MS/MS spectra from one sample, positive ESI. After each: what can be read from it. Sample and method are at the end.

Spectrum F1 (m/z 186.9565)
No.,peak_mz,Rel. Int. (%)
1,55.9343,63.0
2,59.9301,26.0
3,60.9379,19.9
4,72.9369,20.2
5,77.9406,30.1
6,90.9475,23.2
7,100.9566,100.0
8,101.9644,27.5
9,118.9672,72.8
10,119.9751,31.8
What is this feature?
Reads as inorganic or metal-containing ion. Estimated probability 0.80. tR 11.6 min.

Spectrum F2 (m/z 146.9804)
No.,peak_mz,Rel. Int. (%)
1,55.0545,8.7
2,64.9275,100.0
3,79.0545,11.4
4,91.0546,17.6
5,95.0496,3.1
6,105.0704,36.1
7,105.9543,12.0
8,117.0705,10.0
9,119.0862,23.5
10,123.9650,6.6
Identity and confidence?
Unassigned. tR 11.7 min.

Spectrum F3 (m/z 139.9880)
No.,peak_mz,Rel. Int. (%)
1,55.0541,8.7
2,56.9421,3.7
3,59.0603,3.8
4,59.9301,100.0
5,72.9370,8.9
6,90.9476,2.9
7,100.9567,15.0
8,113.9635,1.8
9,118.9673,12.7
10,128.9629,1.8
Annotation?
Reads as inorganic or metal-containing ion. Estimated probability 0.80. tR 11.7 min.

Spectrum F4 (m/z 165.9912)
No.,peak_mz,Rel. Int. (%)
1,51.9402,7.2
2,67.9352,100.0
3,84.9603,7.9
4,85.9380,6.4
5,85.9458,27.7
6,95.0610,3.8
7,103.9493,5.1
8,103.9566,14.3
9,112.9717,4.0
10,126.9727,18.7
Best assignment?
Reads as inorganic or metal-containing ion. Estimated probability 0.80. tR 12.1 min.

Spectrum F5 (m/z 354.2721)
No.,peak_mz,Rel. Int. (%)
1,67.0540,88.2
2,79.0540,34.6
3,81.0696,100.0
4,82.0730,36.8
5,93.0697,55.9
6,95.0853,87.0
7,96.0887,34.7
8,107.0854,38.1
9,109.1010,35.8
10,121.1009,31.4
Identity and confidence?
A weak lead: MG 18:3, C21H36O4, [M+H]+. What was isolated is the M+1 isotope of that ion. Estimated probability 0.52. tR 11.6 min.

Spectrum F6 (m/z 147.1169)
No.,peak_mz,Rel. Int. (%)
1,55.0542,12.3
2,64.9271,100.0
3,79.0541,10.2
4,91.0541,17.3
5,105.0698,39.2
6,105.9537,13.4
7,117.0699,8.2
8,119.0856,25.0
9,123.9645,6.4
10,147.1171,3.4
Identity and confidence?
Ion formula C11H15+; adduct and structure open. tR 11.8 min.

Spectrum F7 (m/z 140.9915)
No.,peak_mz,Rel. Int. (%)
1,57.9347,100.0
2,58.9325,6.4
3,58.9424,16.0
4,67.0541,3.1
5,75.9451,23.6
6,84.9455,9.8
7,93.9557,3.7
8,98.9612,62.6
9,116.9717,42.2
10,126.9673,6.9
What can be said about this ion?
Reads as inorganic or metal-containing ion. Estimated probability 0.80. tR 11.9 min.

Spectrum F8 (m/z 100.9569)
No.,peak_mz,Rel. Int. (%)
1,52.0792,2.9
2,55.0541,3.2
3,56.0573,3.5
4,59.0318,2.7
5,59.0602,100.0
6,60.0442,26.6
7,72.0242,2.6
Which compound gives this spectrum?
Not annotated. tR 12.1 min.

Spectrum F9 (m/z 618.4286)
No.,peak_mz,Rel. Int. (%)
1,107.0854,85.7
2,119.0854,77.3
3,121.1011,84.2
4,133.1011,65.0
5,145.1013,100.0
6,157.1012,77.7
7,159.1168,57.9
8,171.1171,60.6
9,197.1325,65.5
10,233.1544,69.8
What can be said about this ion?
Small ions: 171.1171 C13H15+, 159.1168 C12H15+, 157.1012 C12H13+, 145.1013 C11H13+, 133.1011 C10H13+, 121.1011 C9H13+, 119.0854 C9H11+, 107.0854 C8H11+. Ranked ion formulas (unconfirmed): C36H61NO5P+ (score 0.19, explains 100%). tR 12.0 min.

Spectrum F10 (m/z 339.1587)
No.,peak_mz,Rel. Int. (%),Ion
1,107.0491,26.2,C7H7O+
2,135.0441,74.6,C8H7O2+
3,136.0475,54.9,
4,137.0493,26.2,
5,149.0598,100.0,C9H9O2+
6,150.0632,99.8,
7,151.0651,53.1,
8,163.0754,73.8,C10H11O2+
9,165.0548,22.9,C9H9O3+
10,219.1285,24.6,
What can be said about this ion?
Likely formula C21H22O4 ([M+H]+, ion C21H23O4+). Estimated probability 0.78. tR 11.8 min.

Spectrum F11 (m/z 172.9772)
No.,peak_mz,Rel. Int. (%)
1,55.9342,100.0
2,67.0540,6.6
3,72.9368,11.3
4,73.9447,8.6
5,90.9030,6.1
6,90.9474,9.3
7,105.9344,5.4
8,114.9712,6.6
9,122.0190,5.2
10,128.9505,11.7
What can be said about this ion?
Reads as inorganic or metal-containing ion. Estimated probability 0.80. tR 12.1 min.

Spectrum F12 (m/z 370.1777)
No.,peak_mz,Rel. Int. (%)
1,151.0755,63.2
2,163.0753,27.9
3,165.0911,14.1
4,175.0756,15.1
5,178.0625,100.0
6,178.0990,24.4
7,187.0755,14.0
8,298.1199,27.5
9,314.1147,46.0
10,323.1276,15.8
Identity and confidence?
Mass differences fit C4H8 to 314.1147. Ranked ion formulas (unconfirmed): C18H29NO5P+ (score 0.69, explains 100%). If C18H29NO5P+: main product ions: 314.1147 C14H21NO5P+, 298.1199 C14H21NO4P+, 187.0755 C12H11O2+, 178.0625 C6H13NO3P+, 175.0756 C11H11O2+, 165.0911 C10H13O2+, 163.0753 C10H11O2+, 151.0755 C9H11O2+. tR 12.1 min.

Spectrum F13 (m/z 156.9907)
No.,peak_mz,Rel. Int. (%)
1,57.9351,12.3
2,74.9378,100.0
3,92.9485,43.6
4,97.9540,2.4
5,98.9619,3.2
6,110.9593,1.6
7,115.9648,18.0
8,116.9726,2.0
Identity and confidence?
Reads as inorganic or metal-containing ion. Estimated probability 0.80. tR 12.1 min.

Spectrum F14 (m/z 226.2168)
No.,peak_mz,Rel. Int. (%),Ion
1,55.0178,47.8,C3H3O+
2,55.0542,17.0,C4H7+
3,57.0698,37.3,C4H9+
4,69.0697,29.1,C5H9+
5,72.0442,100.0,C3H6NO+
6,83.0854,11.7,C6H11+
7,116.9718,5.3,
8,117.9796,5.2,
9,170.1539,65.6,C10H20NO+
10,226.2167,11.4,precursor
Which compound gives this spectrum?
A weak lead: FA 10:1 amide of isobutylamine, C14H27NO, [M+H]+. Estimated probability 0.50. tR 11.6 min.

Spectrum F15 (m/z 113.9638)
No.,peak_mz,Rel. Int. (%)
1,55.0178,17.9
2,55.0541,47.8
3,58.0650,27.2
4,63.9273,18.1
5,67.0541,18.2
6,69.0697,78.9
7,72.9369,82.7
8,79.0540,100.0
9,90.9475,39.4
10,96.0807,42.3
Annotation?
Unknown. tR 11.7 min.

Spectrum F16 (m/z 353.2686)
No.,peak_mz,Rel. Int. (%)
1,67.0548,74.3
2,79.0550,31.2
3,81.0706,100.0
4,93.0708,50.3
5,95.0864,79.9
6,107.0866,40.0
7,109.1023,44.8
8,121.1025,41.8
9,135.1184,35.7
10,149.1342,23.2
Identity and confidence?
Best ion formula, uncertain: C21H37O4+. This ion alone may not settle the call. tR 11.6 min.

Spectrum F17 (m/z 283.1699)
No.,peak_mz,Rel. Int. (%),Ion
1,69.0698,4.7,C5H9+
2,79.0540,15.8,C6H7+
3,91.0540,10.2,C7H7+
4,93.0696,76.2,C7H9+
5,95.0489,6.3,C6H7O+
6,103.0540,35.1,C8H7+
7,107.0854,35.6,C8H11+
8,131.0490,100.0,C9H7O+
9,135.1169,6.5,C10H15+
10,208.8838,9.3,
Which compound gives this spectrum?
Likely formula C19H22O2 ([M+H]+, ion C19H23O2+). Estimated probability 0.70. tR 12.1 min.
Ranked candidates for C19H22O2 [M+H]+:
CC1(C)C2CC=C(COC(=O)C=Cc3ccccc3)C1C2 (0.36)
CC12CC3CC(OC(=O)C=Cc4ccccc4)C(C)(C1)C32 (0.03)
something else (0.61)

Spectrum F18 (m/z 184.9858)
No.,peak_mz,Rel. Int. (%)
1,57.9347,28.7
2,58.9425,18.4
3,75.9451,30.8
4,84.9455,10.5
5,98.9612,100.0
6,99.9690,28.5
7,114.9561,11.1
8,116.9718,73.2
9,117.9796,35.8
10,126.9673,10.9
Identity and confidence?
Reads as inorganic or metal-containing ion. Estimated probability 0.80. tR 12.1 min.

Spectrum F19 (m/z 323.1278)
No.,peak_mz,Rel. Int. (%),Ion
1,135.0440,50.8,C8H7O2+
2,190.0778,17.2,C15H10+•
3,191.0858,12.8,C15H11+
4,205.1013,38.5,C16H13+
5,219.0813,12.3,
6,223.0758,18.2,C15H11O2+
7,233.0967,41.5,C17H13O+
8,237.0548,12.6,C15H9O3+
9,267.0653,27.7,C16H11O4+
10,282.0894,100.0,
Annotation?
Ion formula C20H19O4+; adduct and structure open. Estimated probability 1.00. tR 11.8 min.
Ranked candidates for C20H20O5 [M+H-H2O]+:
Burchellin, C=CCC12C=C(OC)C(=O)C=C1OC(c1ccc3c(c1)OCO3)C2C (0.04)
C=CCC12C(=O)C=C(OC)C(=O)C1C(c1ccc3c(c1)OCO3)C2C (0.04)
C=CCC1(OC)C=C2C(=CC1=O)OC(c1ccc3c(c1)OCO3)C2C (0.04)
piperkadsin C, C=CCC1=CC2=C(OC)C(C1=O)C2(C)C(O)c1ccc2c(c1)OCO2 (0.04)
Denudadione C, C=CCC12C=C(OC)C(=O)C(C1=O)C(c1ccc3c(c1)OCO3)C2C (0.03)
something else (0.81)

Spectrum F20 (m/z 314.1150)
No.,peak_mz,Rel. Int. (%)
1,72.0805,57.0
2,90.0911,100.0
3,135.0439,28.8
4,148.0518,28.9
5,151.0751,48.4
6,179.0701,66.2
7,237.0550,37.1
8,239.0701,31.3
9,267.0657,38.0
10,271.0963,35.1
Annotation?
Ranked ion formulas (unconfirmed): C14H21NO5P+ (score 0.71, explains 94%). If right, neutral C14H20NO5P, [M+H]+. If C14H21NO5P+: fragment formulas: 151.0751 C9H11O2+, 135.0439 C8H7O2+, 90.0911 C4H12NO+, 72.0805 C4H10N+. tR 11.9 min.

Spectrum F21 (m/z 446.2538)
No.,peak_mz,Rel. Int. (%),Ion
1,107.0491,77.1,C7H7O+
2,115.9640,12.5,
3,151.0757,17.6,C9H11O2+
4,163.0755,100.0,C10H11O2+
5,175.1120,11.4,C12H15O+
6,178.0989,39.4,C11H14O2+•
7,190.0990,10.2,C12H14O2+•
8,203.1065,19.6,C13H15O2+
9,206.1304,9.6,
10,271.0969,14.1,C16H15O4+
What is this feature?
Best ion formula, uncertain: C25H36NO6+. This ion alone may not settle the call. Estimated probability 0.65. tR 11.8 min.

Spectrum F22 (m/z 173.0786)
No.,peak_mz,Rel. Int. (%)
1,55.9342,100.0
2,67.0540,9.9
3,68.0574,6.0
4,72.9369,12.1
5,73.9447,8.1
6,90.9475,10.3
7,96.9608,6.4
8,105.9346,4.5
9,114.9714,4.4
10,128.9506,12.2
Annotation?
Reads as inorganic or metal-containing ion. Estimated probability 0.80. tR 11.6 min.

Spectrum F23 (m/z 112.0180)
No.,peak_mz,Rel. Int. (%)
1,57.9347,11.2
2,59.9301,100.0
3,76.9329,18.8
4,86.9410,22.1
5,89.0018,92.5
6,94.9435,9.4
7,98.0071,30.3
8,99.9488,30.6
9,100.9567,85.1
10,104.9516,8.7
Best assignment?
Reads as inorganic or metal-containing ion. Estimated probability 0.80. tR 12.1 min.

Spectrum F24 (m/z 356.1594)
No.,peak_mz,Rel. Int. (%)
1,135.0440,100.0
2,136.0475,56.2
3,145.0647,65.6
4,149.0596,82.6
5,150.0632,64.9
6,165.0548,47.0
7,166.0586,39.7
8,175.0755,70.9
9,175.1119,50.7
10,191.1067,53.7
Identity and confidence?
Reads as calcium adduct ion (CaC12H30NO8+). Estimated probability 0.53. tR 11.8 min.

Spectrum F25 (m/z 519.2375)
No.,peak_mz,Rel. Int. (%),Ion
1,137.0595,33.8,C8H9O2+
2,151.0752,38.5,C9H11O2+
3,161.0597,30.6,C10H9O2+
4,167.0703,31.1,C9H11O3+
5,189.0911,26.9,C12H13O2+
6,192.0780,100.0,C11H12O3+•
7,193.0858,51.0,C11H13O3+
8,201.0908,28.5,C13H13O2+
9,206.0939,30.2,C12H14O3+•
10,233.1177,44.1,C14H17O3+
Best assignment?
Best ion formula, uncertain: C31H35O7+. Estimated probability 0.70. tR 11.6 min.

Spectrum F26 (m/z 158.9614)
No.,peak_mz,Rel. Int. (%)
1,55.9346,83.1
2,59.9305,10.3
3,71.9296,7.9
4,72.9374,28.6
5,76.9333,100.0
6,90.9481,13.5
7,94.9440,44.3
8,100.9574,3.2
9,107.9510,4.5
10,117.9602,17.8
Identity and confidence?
Reads as inorganic or metal-containing ion. Estimated probability 0.80. tR 11.5 min.

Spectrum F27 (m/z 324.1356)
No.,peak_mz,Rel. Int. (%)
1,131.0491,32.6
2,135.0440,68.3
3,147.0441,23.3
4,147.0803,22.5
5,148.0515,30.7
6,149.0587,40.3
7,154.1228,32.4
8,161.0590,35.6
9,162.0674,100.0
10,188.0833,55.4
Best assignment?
Small ions: 154.1228 C9H16NO+. Ranked ion formulas (unconfirmed): C18H18N3O3+ (score 0.09, explains 84%). tR 11.7 min.

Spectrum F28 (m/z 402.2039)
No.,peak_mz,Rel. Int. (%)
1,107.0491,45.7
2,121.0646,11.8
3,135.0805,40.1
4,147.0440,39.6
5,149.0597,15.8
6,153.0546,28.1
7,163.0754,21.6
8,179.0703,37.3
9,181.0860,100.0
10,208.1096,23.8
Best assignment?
Small ions: 153.0546 C8H9O3+, 135.0805 C9H11O+, 121.0646 C8H9O+, 107.0491 C7H7O+. Ranked ion formulas (unconfirmed): C19H33NO6P+ (score 0.23, explains 95%). tR 11.5 min.

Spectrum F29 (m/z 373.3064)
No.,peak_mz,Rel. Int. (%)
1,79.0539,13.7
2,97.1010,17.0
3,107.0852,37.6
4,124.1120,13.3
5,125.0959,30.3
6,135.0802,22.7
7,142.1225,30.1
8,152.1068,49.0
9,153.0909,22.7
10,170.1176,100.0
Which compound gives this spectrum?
Ranked ion formulas (unconfirmed): C20H41N2O4+ (score 0.75, explains 98%). If C20H41N2O4+: fragments: 170.1176 C9H16NO2+, 153.0909 C9H13O2+, 152.1068 C9H14NO+, 142.1225 C8H16NO+, 135.0802 C9H11O+, 125.0959 C8H13O+, 124.1120 C8H14N+, 107.0852 C8H11+, 97.1010 C7H13+, 79.0539 C6H7+. tR 12.0 min.

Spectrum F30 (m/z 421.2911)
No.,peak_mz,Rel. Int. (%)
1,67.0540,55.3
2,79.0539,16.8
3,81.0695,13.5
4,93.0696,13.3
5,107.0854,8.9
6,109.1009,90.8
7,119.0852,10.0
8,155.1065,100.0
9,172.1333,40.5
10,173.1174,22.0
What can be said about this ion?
Ranked ion formulas (unconfirmed): C20H41N2O7+ (score 0.57, explains 97%). If C20H41N2O7+: peaks explained: 173.1174 C9H17O3+, 172.1333 C9H18NO2+, 155.1065 C9H15O2+, 119.0852 C9H11+, 109.1009 C8H13+, 107.0854 C8H11+, 93.0696 C7H9+, 81.0695 C6H9+, 79.0539 C6H7+, 67.0540 C5H7+. tR 11.6 min.

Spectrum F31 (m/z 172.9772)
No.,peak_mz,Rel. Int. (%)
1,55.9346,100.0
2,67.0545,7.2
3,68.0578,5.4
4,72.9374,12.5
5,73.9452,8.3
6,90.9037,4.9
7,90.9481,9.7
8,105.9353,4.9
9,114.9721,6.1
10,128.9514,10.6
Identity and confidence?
Reads as inorganic or metal-containing ion. Estimated probability 0.80. tR 11.6 min.

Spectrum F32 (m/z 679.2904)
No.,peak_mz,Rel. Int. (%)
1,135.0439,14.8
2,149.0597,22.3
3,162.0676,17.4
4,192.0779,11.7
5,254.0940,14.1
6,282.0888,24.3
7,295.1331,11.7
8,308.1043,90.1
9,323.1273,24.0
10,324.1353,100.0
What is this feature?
Ranked ion formulas (unconfirmed): C41H43O9+ (score 0.60, explains 97%). If right, neutral C41H42O9, [M+H]+. If C41H43O9+: fragments: 323.1273 C20H19O4+, 295.1331 C19H19O3+, 149.0597 C9H9O2+, 135.0439 C8H7O2+. tR 12.0 min.

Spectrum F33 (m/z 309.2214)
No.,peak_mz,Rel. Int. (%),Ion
1,59.0490,8.4,C3H7O+
2,93.0699,7.4,C7H9+
3,95.0852,13.5,C7H11+
4,107.0491,100.0,C7H7O+
5,107.0857,6.4,C8H11+
6,145.1019,6.6,C11H13+
7,147.1174,6.5,C11H15+
8,163.1485,11.7,C12H19+
9,187.1482,17.7,C14H19+
10,202.1721,51.5,C15H22+•
What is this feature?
Best ion formula, uncertain: C22H29O+. Estimated probability 0.74. tR 11.8 min.

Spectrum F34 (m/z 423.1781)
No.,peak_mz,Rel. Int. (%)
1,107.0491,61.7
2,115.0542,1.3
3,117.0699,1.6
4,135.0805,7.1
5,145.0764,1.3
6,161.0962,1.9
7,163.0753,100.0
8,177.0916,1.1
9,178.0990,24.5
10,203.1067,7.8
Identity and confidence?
Ranked ion formulas (unconfirmed): C18H32O9P+ (score 0.65, explains 94%); C23H28NaO6+ (score 0.13, explains 94%). If right, neutral C18H31O9P, [M+H]+. If C18H32O9P+: fragments: 203.1067 C13H15O2+, 163.0753 C10H11O2+, 135.0805 C9H11O+, 107.0491 C7H7O+. tR 11.8 min.

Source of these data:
Species: Piper
MS platform: Orbitrap ID-X
Preparation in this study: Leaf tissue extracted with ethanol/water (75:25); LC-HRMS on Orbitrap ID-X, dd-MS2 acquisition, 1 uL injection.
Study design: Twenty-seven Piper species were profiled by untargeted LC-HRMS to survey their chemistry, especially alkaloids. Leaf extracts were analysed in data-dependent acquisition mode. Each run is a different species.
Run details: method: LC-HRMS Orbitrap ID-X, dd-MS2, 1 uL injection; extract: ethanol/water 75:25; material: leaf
Study: Piper Plants LC-HRMS Screening
Repository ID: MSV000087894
